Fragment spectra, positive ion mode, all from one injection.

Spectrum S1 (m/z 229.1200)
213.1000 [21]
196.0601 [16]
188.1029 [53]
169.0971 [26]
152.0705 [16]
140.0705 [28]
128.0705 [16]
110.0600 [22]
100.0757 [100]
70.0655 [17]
Low-mass fragments fit 70.0655 C4H8N+. Retention time: 20 s.

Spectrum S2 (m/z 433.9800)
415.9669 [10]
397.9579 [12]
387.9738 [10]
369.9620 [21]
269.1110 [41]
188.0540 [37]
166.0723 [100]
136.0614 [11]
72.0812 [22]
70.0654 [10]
Neutral losses: 2 H2O to 397.9579. Low-mass fragments fit 72.0812 C4H10N+, 70.0654 C4H8N+. Retention time: 21 s.

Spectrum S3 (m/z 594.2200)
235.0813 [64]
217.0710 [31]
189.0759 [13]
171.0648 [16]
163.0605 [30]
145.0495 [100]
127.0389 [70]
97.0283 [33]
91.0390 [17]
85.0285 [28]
Low-mass fragments fit 91.0390 C3H7O3+, 85.0285 C4H5O2+. Retention time: 23 s.

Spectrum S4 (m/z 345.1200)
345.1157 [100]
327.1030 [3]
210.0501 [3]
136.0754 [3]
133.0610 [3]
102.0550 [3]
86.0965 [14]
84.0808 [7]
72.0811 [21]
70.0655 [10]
Low-mass fragments fit 102.0550 C4H8NO2+, 86.0965 C5H12N+, 84.0808 C5H10N+, 72.0811 C4H10N+, 70.0655 C4H8N+. Formula candidates: C14H22N2O6P+ 0.22; C16H17N4O5+ 0.11. Retention time: 30 s.

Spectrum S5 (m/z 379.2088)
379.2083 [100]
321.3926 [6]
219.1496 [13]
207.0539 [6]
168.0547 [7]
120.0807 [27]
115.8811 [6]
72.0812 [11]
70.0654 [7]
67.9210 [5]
Low-mass fragments fit 120.0807 C8H10N+, 72.0812 C4H10N+, 70.0654 C4H8N+. Retention time: 39 s.

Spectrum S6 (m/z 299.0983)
299.0988 [100] C14H16N2NaO4+ precursor
283.1748 [32]
271.1046 [30] C13H16N2NaO3+ loss of CO
133.0859 [32]
133.0140 [27] C5H4NNaO2+•
124.0864 [17]
122.0715 [34]
106.0651 [24] C7H8N+ loss of C7H8NNaO4
89.0597 [51]
86.0965 [27] C5H12N+
Tentative composition C14H16N2NaO4+. This ion alone may not settle the call. Confidence 0.54. Retention time: 95 s.

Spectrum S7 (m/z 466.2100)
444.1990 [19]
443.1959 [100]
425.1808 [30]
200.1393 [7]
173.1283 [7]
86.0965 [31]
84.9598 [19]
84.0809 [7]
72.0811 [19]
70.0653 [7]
Low-mass fragments fit 86.0965 C5H12N+, 84.0809 C5H10N+, 72.0811 C4H10N+, 70.0653 C4H8N+. Retention time: 109 s.

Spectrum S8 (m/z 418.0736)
271.0413 [26] C7H15N2O5S2+ loss of C8H5NO2
253.0310 [7] C7H13N2O4S2+ loss of C8H7NO3
239.0159 [14]
148.0393 [57] C8H6NO2+
146.0270 [90] C5H8NO2S+
126.0220 [100] C2H8NO3S+
118.0321 [57] C4H8NOS+
86.0965 [17] C5H12N+
76.0218 [28] C2H6NS+
72.0811 [8] C4H10N+
Tentative composition C15H20N3O7S2+. Confidence 0.52. Retention time: 115 s.

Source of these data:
Organism or sample type: Mus musculus
Acquired on: Q Exactive
Preparation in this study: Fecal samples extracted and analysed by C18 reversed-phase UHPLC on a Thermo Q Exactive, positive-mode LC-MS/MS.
Method: C18 RP UHPLC, Q Exactive, positive mode
Time: before sleep disruption
Strain: C57BL/6N
Latitude and longitude as deposited: 42.06 N, 87.67 W
Material: feces
Treatment: control (no sleep disruption)
Medium: high-fat diet
Dataset: ONR MouseStudy
